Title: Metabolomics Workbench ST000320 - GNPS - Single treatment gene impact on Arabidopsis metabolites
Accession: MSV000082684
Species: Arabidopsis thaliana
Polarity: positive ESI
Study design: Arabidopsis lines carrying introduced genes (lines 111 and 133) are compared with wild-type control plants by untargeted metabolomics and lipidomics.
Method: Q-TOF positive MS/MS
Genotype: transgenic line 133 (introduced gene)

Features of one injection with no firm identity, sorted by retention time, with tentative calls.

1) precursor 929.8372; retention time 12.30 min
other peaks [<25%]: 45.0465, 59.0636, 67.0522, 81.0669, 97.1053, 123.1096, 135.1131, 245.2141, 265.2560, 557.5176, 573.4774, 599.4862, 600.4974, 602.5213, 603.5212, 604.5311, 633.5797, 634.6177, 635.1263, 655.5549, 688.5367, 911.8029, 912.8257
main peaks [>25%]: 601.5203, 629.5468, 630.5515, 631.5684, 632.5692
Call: Composition C59H110NO6+; not identified further. The selected precursor is its M+1 isotope peak.

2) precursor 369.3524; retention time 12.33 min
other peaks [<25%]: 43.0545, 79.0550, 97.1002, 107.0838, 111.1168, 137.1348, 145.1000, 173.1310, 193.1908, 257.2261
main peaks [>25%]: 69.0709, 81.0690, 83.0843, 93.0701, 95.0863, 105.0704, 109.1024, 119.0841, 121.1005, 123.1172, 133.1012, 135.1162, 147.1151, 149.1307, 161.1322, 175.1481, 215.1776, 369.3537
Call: Fragments with one fitting formula: 161.1322 C12H17+, 135.1162 C10H15+, 133.1012 C10H13+, 123.1172 C9H15+, 121.1005 C9H13+, 111.1168 C8H15+, 93.0701 C7H9+, 81.0690 C6H9+, 43.0545 C3H7+. No formula scored well. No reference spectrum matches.

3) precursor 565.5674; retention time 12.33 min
other peaks [<25%]: 44.0479, 57.0701 [C4H9+], 59.0591, 59.0861, 60.0795, 120.9933, 216.9163, 222.2379, 255.1782, 281.6904, 283.2745, 306.2257, 309.2482, 309.3262 [C20H41N2+], 309.3842, 310.7871, 368.7998, 413.7799, 437.2960, 461.4738, 502.7188, 525.4956, 529.5852
main peaks [>25%]: 281.2947 [C18H37N2+], 282.2780 [C18H36NO+], 299.3076, 310.3109 [C20H40NO+], 327.3352 [C20H43N2O+]
Call: [M+H]+ of C36H72N2O2; a weak lead is N-[2-(hexadecanoylamino)ethyl]octadecanamide, CCCCCCCCCCCCCCCCCC(=O)NCCNC(=O)CCCCCCCCCCCCCCC or something close to it. Estimated probability 0.52.
Structure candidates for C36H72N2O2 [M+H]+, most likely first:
  N-[2-(hexadecanoylamino)ethyl]octadecanamide, CCCCCCCCCCCCCCCCCC(=O)NCCNC(=O)CCCCCCCCCCCCCCC, p=41%
  something else, p=59%

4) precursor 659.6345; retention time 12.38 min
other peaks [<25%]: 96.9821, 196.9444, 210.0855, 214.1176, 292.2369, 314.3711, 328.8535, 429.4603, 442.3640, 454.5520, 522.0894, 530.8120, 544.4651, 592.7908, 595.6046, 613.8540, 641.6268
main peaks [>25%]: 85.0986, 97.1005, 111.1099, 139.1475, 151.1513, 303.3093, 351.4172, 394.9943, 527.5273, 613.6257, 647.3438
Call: Losses from the precursor: CH2O2 to 613.6257. Fragments with one fitting formula: 139.1475 C10H19+, 97.1005 C7H13+. No formula scored well. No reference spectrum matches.

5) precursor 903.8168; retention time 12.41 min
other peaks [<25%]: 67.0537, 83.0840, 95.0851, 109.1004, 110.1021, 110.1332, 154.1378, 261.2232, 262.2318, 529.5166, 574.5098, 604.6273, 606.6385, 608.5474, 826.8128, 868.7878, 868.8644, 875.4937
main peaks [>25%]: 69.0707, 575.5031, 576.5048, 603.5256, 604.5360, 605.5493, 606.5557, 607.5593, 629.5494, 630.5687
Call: Ion formula probably C57H108NO6+. The selected precursor is its M+1 isotope peak.

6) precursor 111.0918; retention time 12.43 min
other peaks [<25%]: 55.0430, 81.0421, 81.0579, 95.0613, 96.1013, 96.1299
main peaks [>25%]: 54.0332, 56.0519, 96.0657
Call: Composition C6H11N2+; not identified further. Some main peaks are unassigned, so the spectrum may be mixed.

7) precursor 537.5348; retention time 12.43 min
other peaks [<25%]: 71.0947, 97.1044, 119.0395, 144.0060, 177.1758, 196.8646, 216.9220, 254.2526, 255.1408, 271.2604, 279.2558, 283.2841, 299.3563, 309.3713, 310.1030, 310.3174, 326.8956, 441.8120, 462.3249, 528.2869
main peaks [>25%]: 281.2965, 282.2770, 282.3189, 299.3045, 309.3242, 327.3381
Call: Ion formula probably C34H69N2O2+. A better scan would help confirm this.

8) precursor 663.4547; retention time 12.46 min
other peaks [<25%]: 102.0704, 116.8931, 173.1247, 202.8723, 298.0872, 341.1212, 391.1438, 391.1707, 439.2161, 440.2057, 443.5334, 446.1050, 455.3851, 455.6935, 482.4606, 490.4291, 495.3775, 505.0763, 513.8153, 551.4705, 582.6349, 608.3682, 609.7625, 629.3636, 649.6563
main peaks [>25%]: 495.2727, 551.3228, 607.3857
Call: Composition C42H64O4P+; not identified further. Some main peaks are unassigned, so the spectrum may be mixed.

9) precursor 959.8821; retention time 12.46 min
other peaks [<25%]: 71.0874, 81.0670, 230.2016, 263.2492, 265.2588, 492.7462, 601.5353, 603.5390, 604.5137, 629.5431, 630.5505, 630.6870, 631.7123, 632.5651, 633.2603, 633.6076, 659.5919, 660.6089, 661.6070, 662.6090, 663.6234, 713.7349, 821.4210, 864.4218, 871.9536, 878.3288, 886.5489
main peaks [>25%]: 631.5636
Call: Composition C61H116NO6+; not identified further. The selected precursor is its M+1 isotope peak.

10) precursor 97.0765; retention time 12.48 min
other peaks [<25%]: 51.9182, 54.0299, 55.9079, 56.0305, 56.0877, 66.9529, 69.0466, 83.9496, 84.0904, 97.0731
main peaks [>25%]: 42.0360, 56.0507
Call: Composition C5H9N2+; not identified further. A better scan would help confirm this.

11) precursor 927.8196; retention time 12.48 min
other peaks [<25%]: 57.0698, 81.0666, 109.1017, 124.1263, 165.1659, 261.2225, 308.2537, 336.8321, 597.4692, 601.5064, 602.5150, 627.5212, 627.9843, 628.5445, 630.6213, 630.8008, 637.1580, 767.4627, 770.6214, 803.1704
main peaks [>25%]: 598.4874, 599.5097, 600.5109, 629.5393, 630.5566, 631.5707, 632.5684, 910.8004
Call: Fragments with one fitting formula: 109.1017 C8H13+, 57.0698 C4H9+. No formula scored well. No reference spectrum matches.

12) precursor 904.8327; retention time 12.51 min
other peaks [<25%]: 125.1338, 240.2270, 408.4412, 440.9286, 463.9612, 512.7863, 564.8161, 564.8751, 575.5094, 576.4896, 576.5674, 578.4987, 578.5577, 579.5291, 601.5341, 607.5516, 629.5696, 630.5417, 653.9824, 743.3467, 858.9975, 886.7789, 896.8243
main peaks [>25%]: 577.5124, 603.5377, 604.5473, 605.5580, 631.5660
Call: Composition C57H110NO6+; not identified further.

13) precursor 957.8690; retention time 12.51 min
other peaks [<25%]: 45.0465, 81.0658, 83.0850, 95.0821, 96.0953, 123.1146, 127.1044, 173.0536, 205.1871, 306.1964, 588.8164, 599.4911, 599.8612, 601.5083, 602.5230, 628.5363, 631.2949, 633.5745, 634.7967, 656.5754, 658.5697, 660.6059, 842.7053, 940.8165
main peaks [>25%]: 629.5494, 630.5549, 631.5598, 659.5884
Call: Ion formula probably C61H114NO6+.

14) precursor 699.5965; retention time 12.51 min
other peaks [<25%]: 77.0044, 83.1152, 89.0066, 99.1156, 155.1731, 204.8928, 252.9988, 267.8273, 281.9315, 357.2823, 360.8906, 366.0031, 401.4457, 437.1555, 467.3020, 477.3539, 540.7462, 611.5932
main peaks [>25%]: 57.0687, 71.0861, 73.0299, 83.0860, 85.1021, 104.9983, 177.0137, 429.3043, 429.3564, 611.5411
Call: Fragments with one fitting formula: 83.0860 C6H11+, 71.0861 C5H11+. No formula scored well. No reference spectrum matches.

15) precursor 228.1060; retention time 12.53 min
other peaks [<25%]: 44.0518, 55.0181, 55.0600, 57.0769, 75.0575, 78.9890, 93.0553, 95.0545, 96.0827, 106.1262, 108.0399, 150.0793, 168.0571, 186.1574, 186.8266, 189.0917, 228.1065 [C11H18NO2S+ precursor]
main peaks [>25%]: 106.0650 [C7H8N+], 150.0369 [C8H8NS+ (loss of C3H10O2)], 186.0585 [C8H12NO2S+ (loss of C3H6)]
Call: Likely formula C11H17NO2S ([M+H]+, ion C11H18NO2S+). A better scan would help confirm this. Estimated probability 0.70.
Structure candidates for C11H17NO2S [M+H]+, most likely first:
  N-(2-propan-2-ylsulfonylethyl)aniline, CC(C)S(=O)(=O)CCNc1ccccc1, p=11%
  something else, p=89%

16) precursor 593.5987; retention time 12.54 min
other peaks [<25%]: 43.0567, 89.0610, 138.8292, 186.2366, 198.2199, 245.2838, 258.9543, 309.3402, 311.2532, 311.3131, 311.9874, 325.7576, 327.3893, 329.2307, 343.7799, 396.8349, 413.0362, 427.8557, 462.6927, 494.0363, 496.2348, 501.9708, 516.5137, 561.6830, 590.9108, 593.5969 [C38H77N2O2+ precursor]
main peaks [>25%]: 310.3100 [C20H40NO+], 327.3351 [C20H43N2O+]
Call: Likely formula C38H76N2O2 ([M+H]+, ion C38H77N2O2+). Likely class: Fatty Acyls. Estimated probability 0.79.
Structure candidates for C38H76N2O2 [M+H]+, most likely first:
  CCCCCCCCCCCCCCCCCC(=O)NCCNC(=O)CCCCCCCCCCCCCCCCC, p=43%
  CC(C)CCCCCCCCCCCCCCC(=O)NCCNC(=O)CCCCCCCCCCCCCCC(C)C, p=12%
  something else, p=45%

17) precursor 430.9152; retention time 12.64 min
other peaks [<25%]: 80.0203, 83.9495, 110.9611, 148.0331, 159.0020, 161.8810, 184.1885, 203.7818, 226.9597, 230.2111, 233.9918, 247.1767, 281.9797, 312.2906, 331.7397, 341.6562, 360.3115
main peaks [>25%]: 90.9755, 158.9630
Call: Likely inorganic or metal-containing ion. Estimated probability 0.65.

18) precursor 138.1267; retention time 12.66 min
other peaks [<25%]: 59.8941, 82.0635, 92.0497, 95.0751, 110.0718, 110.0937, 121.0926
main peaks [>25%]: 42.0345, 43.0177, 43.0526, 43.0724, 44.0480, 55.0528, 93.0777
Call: Losses from the precursor: C4H8 to 82.0635. No formula scored well. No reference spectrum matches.

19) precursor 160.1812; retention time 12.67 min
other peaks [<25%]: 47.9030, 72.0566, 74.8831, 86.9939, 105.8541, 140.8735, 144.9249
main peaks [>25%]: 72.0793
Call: Ion formula probably C8H22N3+.
